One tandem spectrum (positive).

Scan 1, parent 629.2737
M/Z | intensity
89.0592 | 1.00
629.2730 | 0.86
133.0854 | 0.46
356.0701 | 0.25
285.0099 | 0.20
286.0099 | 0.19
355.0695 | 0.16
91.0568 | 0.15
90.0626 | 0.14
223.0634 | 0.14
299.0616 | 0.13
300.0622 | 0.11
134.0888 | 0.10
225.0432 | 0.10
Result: Low-mass fragments fit 133.0854 C6H13O3+, 89.0592 C4H9O2+. Formula: undetermined. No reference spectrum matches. It comes off at 16.1 min.

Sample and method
Sample origin: Piper arboreum
Preparation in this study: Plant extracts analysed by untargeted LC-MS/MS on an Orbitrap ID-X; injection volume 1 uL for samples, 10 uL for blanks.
Sample metadata: method: Orbitrap ID-X, LC-MS/MS
Title: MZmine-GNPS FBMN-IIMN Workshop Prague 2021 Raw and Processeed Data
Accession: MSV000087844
